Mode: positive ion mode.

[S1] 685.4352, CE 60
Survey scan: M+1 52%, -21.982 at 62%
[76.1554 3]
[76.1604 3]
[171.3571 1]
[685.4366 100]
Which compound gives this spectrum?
The ion is C42H63NaO4P+. This ion alone may not settle the call. Eluted at 722 s.

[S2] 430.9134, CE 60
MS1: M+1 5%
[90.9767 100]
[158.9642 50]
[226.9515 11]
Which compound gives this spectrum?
Probably not a sample metabolite as such: salt cluster ion, C6H6O12Na7+. Eluted at 740 s.

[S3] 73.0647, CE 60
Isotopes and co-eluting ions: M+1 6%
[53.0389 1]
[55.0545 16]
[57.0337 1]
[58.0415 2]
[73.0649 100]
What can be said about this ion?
Likely formula C4H8O ([M+H]+, ion C4H9O+). Class: Organooxygen compounds. Eluted at 739 s.
Peak formulas, by exact mass: 55.0545 C4H7+ loss of H2O; 57.0337 C3H5O+ loss of CH4; 73.0649 precursor
Candidates for C4H8O [M+H]+, with the chance of each: Butanone, CCC(C)=O (0.33); 2-methylpropanal, CC(C)C=O (0.11); not listed (0.56)

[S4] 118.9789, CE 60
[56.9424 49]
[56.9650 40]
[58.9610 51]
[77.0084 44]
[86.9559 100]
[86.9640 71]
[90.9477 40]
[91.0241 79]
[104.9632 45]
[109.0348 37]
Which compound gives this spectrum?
Reads as inorganic or metal-containing ion. The spectrum may be mixed. Eluted at 715 s.

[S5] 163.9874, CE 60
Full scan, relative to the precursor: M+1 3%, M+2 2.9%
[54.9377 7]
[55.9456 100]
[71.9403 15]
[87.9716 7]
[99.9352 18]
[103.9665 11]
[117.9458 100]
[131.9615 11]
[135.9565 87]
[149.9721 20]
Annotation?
Reads as inorganic or metal-containing ion. Eluted at 715 s.

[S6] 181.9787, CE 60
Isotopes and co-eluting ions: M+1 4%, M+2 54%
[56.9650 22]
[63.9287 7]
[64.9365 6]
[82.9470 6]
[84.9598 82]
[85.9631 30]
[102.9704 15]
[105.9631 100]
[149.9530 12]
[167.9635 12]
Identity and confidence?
Reads as inorganic or metal-containing ion. Eluted at 735 s.

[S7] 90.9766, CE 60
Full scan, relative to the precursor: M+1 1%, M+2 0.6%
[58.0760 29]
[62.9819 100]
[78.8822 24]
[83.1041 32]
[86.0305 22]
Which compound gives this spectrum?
Reads as inorganic or metal-containing ion. A better scan would help confirm this. Eluted at 724 s.

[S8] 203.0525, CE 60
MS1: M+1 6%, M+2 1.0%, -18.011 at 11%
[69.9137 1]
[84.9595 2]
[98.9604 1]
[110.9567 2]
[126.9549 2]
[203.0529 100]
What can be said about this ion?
Reads as inorganic or metal-containing ion. A better scan would help confirm this. Eluted at 728 s.

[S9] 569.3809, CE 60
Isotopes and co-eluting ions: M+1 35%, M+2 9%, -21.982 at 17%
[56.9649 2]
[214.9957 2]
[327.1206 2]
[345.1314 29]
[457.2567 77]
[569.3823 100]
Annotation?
[M+Na]+ of C33H54O6; probably Tris(2-ethylhexyl)trimellitate, CCCCC(CC)COC(=O)c1ccc(C(=O)OCC(CC)CCCC)c(C(=O)OCC(CC)CCCC)c1 or a near isomer. Class: Benzene and substituted derivatives. Eluted at 719 s.
Peak formulas, by exact mass: 345.1314 C17H22NaO6+; 457.2567 C25H38NaO6+; 569.3823 precursor
Candidates for C33H54O6 [M+Na]+, with the chance of each: trioctyl benzene-1,2,4-tricarboxylate, CCCCCCCCOC(=O)c1ccc(C(=O)OCCCCCCCC)c(C(=O)OCCCCCCCC)c1 (0.12); Tris(2-ethylhexyl)trimellitate, CCCCC(CC)COC(=O)c1ccc(C(=O)OCC(CC)CCCC)c(C(=O)OCC(CC)CCCC)c1 (0.11); trioctan-2-yl benzene-1,2,4-tricarboxylate, CCCCCCC(C)OC(=O)c1ccc(C(=O)OC(C)CCCCCC)c(C(=O)OC(C)CCCCCC)c1 (0.07); tris(6-methylheptyl) benzene-1,2,4-tricarboxylate, CC(C)CCCCCOC(=O)c1ccc(C(=O)OCCCCCC(C)C)c(C(=O)OCCCCCC(C)C)c1 (0.05); not listed (0.65)

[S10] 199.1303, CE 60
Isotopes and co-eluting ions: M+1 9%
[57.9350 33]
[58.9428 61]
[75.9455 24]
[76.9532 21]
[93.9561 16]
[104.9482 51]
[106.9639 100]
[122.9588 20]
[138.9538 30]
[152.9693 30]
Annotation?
Reads as inorganic or metal-containing ion. Eluted at 714 s.

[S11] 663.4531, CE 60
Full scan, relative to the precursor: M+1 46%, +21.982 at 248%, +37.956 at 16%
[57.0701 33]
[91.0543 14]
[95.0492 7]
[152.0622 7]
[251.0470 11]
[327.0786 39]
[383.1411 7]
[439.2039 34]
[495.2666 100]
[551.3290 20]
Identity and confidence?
Formula candidates: C42H64O4P+, score 0.65. The first would be C42H63O4P as [M+H]+. Assuming C42H64O4P+: fragment formulas: 551.3290 C34H48O4P+, 495.2666 C30H40O4P+, 439.2039 C26H32O4P+, 383.1411 C22H24O4P+, 327.0786 C18H16O4P+, 251.0470 C12H12O4P+, 95.0492 C6H7O+, 91.0543 C7H7+, 57.0701 C4H9+. Eluted at 722 s.

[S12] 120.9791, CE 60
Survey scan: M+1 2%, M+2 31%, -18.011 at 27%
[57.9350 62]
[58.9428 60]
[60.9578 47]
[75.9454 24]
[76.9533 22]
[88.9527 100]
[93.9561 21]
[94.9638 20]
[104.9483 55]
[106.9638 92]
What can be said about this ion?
Reads as inorganic or metal-containing ion. Eluted at 715 s.

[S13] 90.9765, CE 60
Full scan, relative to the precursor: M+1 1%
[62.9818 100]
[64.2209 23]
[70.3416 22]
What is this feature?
Reads as inorganic or metal-containing ion. A better scan would help confirm this. Eluted at 742 s.

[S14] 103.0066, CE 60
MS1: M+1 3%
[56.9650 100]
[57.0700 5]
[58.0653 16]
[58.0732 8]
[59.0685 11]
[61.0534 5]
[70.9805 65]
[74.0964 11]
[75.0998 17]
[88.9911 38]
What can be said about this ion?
Probably not a sample metabolite as such: calcium adduct ion, CaC2H7O2+. Eluted at 733 s.

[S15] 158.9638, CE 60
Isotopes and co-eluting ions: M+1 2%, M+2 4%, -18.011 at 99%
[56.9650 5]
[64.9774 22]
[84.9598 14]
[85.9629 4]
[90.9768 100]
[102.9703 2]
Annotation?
Reads as inorganic or metal-containing ion. Eluted at 736 s.

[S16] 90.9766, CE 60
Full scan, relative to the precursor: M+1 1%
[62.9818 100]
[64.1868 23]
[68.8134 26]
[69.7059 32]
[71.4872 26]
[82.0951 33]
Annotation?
Reads as inorganic or metal-containing ion. A better scan would help confirm this. Eluted at 733 s.

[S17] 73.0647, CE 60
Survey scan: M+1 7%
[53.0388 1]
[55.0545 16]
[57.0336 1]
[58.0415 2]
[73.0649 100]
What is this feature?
Likely formula C4H8O ([M+H]+, ion C4H9O+). Class: Organooxygen compounds. Eluted at 729 s.
Peak formulas, by exact mass: 55.0545 C4H7+ loss of H2O; 57.0336 C3H5O+ loss of CH4; 73.0649 precursor
Candidates for C4H8O [M+H]+, with the chance of each: Butanone, CCC(C)=O (0.33); 2-methylpropanal, CC(C)C=O (0.11); not listed (0.56)

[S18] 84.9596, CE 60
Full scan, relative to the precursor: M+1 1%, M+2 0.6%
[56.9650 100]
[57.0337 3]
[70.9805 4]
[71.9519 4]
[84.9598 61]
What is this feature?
Reads as inorganic or metal-containing ion. Eluted at 727 s.

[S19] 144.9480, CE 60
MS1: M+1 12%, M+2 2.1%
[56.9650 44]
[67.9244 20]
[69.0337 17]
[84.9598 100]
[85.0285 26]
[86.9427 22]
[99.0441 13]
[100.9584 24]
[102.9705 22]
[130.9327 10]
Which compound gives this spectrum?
Reads as inorganic or metal-containing ion. Eluted at 727 s.

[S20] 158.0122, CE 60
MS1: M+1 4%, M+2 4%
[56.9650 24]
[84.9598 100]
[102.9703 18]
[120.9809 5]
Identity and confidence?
Probably not a sample metabolite as such: calcium adduct ion, CaC4H8NO3+. Eluted at 741 s.

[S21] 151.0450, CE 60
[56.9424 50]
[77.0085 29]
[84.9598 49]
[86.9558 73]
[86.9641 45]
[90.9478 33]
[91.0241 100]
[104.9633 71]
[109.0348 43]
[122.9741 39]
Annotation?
Neutral losses: C2H2O to 109.0348, C2H4O2 to 91.0241. The spectrum may be mixed. Eluted at 714 s.

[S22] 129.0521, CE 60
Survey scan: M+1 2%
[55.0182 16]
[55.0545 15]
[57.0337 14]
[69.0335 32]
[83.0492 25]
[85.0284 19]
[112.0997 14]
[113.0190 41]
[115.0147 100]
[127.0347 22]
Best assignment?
Tentative composition C4H10NaO3+. Much of the strong signal is not assigned to this ion. Eluted at 725 s.

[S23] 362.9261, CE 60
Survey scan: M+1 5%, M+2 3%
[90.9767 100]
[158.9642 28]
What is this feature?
Probably not a sample metabolite as such: salt cluster ion, C5H5O10Na6+. Eluted at 739 s.

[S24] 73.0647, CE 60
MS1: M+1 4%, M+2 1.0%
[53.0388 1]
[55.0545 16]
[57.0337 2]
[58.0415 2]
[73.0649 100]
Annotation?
Likely formula C4H8O ([M+H]+, ion C4H9O+). Class: Organooxygen compounds. Eluted at 720 s.
Peak formulas, by exact mass: 55.0545 C4H7+ loss of H2O; 57.0337 C3H5O+ loss of CH4; 73.0649 precursor
Candidates for C4H8O [M+H]+, with the chance of each: Butanone, CCC(C)=O (0.33); 2-methylpropanal, CC(C)C=O (0.11); not listed (0.56)

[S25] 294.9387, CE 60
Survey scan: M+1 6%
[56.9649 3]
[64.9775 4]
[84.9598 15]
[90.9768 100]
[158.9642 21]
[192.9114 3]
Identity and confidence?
Reads as inorganic or metal-containing ion. Eluted at 745 s.

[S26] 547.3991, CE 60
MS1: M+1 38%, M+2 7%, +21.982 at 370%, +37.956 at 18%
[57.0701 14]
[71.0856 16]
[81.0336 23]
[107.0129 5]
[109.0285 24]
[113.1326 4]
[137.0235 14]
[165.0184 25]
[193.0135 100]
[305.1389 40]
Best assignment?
Likely formula C33H54O6 ([M+H]+, ion C33H55O6+). Class: Benzene and substituted derivatives. Eluted at 720 s.
Peak formulas, by exact mass: 57.0701 C4H9+; 71.0856 C5H11+; 81.0336 C5H5O+; 109.0285 C6H5O2+; 137.0235 C7H5O3+; 165.0184 C8H5O4+; 193.0135 C9H5O5+; 305.1389 C17H21O5+
Candidates for C33H54O6 [M+H]+, with the chance of each: Tris(2-ethylhexyl)trimellitate, CCCCC(CC)COC(=O)c1ccc(C(=O)OCC(CC)CCCC)c(C(=O)OCC(CC)CCCC)c1 (0.29); trioctyl benzene-1,2,4-tricarboxylate, CCCCCCCCOC(=O)c1ccc(C(=O)OCCCCCCCC)c(C(=O)OCCCCCCCC)c1 (0.29); tris(6-methylheptyl) benzene-1,2,4-tricarboxylate, CC(C)CCCCCOC(=O)c1ccc(C(=O)OCCCCCC(C)C)c(C(=O)OCCCCCC(C)C)c1 (0.09); tris(3-ethyl-2-methylpentyl) benzene-1,2,4-tricarboxylate, CCC(CC)C(C)COC(=O)c1ccc(C(=O)OCC(C)C(CC)CC)c(C(=O)OCC(C)C(CC)CC)c1 (0.03); not listed (0.30)

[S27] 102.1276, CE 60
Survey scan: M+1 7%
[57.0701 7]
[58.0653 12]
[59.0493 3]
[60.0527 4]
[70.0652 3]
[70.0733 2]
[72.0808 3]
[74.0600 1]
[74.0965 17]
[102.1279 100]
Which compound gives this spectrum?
Tentatively Triethylamine, CCN(CC)CC (C6H15N, [M+H]+). Class: Organonitrogen compounds. Eluted at 727 s.
Peak formulas, by exact mass: 57.0701 C4H9+ loss of C2H7N; 58.0653 C3H8N+ loss of C3H8; 72.0808 C4H10N+ loss of C2H6; 74.0965 C4H12N+ loss of C2H4; 102.1279 precursor
Candidates for C6H15N [M+H]+, with the chance of each: Triethylamine, CCN(CC)CC (0.62); not listed (0.38)

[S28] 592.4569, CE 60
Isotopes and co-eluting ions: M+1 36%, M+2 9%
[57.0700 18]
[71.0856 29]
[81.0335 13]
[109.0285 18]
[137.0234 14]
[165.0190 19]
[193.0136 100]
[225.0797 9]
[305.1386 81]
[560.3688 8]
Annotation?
Likely formula C35H58O6 ([M+NH4]+, ion C35H62NO6+). Class: Benzene and substituted derivatives. Eluted at 721 s.
Peak formulas, by exact mass: 57.0700 C4H9+; 71.0856 C5H11+; 81.0335 C5H5O+; 109.0285 C6H5O2+; 137.0234 C7H5O3+; 165.0190 C8H5O4+; 193.0136 C9H5O5+; 305.1386 C17H21O5+
Candidates for C35H58O6 [M+NH4]+, with the chance of each: CC(C)CCCCCCCOC(=O)c1cc(C(=O)OCCCCCC(C)C)ccc1C(=O)OCCCCCC(C)C (0.19); CC(C)CCCCCCCOC(=O)c1ccc(C(=O)OCCCCCC(C)C)cc1C(=O)OCCCCCC(C)C (0.15); CC(C)CCCCCCCOC(=O)c1ccc(C(=O)OCCCCCC(C)C)c(C(=O)OCCCCCC(C)C)c1 (0.11); not listed (0.55)

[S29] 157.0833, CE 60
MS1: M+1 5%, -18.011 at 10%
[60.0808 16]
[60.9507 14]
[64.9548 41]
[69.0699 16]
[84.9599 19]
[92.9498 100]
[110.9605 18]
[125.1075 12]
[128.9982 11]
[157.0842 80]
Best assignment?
Not annotated. Eluted at 733 s.

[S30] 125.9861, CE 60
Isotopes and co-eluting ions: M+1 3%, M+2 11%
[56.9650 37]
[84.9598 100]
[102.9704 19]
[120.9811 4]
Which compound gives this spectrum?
Probably not a sample metabolite as such: calcium adduct ion, CaC3H4NO2+. Eluted at 725 s.

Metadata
Species: Cormus domestica
MS platform: Thermo Q Exactive Orbitrap
Preparation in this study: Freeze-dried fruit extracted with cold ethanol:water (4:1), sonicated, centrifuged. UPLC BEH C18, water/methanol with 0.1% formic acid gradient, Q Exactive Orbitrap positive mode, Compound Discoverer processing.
Material: fruit
Method: positive mode, data-dependent top5 MS2
Time: T1 (harvest ripening stage 1)
Extract: ethanol:water 4:1
This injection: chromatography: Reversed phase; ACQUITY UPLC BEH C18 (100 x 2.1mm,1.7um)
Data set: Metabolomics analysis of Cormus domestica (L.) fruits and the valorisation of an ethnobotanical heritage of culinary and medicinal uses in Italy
